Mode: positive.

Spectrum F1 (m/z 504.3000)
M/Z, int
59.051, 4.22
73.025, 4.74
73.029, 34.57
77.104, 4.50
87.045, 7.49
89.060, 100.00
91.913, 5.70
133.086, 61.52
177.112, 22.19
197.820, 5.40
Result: C21H46NO12+; most likely C21H42O12 as [M+NH4]+. No structure assigned. Elutes at 10 s.
Chance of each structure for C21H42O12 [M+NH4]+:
  12% O=C(O)CCOCCOCCOCCOCCOCCOCCOCCOCCOCCO
  7% COC(=O)COCCOCCOCCOCCOCCOCCOCCOCCOCCO
  6% O=COCCOCCOCCOCCOCCOCCOCCOCCOCCOCCO (in silico)
  75% none of these
Annotated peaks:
  177.112 = C8H17O4+
  89.060 = C4H9O2+
  87.045 = C4H7O2+
  73.029 = C3H5O2+

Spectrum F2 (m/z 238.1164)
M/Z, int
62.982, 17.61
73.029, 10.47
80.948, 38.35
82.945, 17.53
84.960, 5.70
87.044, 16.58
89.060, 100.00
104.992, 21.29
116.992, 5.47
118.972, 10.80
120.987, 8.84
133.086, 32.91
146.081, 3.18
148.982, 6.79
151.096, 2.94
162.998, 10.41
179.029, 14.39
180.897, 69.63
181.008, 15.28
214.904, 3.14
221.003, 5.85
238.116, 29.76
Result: Low-mass fragments fit 89.060 C4H9O2+, 87.044 C4H7O2+, 73.029 C3H5O2+. Formula: undetermined. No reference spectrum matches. Elutes at 18 s.

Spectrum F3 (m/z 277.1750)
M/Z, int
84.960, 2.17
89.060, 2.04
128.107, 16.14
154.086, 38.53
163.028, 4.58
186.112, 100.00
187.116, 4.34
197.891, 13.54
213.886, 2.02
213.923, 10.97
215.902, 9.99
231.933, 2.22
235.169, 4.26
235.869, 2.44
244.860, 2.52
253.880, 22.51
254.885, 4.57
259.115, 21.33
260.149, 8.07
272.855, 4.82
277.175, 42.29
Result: C12H25N2O5+; most likely C12H24N2O5 as [M+H]+. No structure assigned. Likely class: Oxazinanes. This scan alone may not settle the call. Elutes at 34 s.
Chance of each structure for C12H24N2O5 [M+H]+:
  12% [O-][N+]1(CCOCC[N+]2([O-])CCOCC2)CCOCC1 (in silico)
  3% 4-[2-(2-morpholin-4-yloxyethoxy)ethoxy]morpholine, C(CON1CCOCC1)OCCON1CCOCC1
  85% none of these
Annotated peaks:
  277.175 = C12H25N2O5+ (precursor)
  260.149 = C12H22NO5+ (NH3 lost)
  186.112 = C9H16NO3+ (C3H9NO2 lost)
  128.107 = C7H14NO+

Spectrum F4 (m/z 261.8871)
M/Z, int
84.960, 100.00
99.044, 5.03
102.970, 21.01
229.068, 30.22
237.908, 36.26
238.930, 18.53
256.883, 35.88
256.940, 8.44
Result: Reads as inorganic or metal-containing ion. Elutes at 40 s.

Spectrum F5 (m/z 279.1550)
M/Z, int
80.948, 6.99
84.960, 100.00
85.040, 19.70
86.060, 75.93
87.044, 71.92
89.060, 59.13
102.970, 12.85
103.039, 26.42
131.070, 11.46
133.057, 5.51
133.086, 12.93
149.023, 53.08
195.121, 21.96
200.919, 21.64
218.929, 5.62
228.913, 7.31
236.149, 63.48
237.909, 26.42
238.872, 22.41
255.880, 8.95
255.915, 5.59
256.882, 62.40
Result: Precursor loses HNCO to 236.149. Low-mass fragments fit 103.039 C4H7O3+, 89.060 C4H9O2+, 87.044 C4H7O2+, 86.060 C4H8NO+, 85.040 C3H5N2O+. Formula: undetermined. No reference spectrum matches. Elutes at 79 s.

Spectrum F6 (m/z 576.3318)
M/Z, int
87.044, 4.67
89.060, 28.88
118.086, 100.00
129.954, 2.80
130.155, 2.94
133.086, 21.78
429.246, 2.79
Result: Low-mass fragments fit 118.086 C5H12NO2+, 89.060 C4H9O2+. Formula candidates: C28H51NO9P+, score 0.10. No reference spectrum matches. Elutes at 117 s.

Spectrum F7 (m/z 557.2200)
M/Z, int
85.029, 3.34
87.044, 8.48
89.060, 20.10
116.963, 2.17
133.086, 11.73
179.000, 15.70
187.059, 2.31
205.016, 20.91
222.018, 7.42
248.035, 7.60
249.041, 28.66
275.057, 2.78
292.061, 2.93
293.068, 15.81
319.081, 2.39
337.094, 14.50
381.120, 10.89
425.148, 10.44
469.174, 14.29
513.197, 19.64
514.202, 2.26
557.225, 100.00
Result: Low-mass fragments fit 89.060 C4H9O2+, 87.044 C4H7O2+, 85.029 C4H5O2+. Formula: undetermined. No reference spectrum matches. Elutes at 123 s.

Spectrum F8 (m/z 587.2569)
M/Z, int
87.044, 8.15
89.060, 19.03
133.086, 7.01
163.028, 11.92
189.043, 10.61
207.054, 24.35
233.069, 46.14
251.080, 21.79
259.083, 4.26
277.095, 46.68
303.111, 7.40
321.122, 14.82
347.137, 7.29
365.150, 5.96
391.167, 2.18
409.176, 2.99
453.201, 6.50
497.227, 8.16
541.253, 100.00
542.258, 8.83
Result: Precursor loses CH2O2 to 541.253. Low-mass fragments fit 89.060 C4H9O2+, 87.044 C4H7O2+. Formula: undetermined. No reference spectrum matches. Elutes at 123 s.

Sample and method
Source given for the study: environmental samples
Instrument: Q Exactive
Preparation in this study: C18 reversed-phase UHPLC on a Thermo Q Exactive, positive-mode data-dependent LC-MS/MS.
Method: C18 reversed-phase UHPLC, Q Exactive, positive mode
Data set: EMP 500 Metabolomics
MassIVE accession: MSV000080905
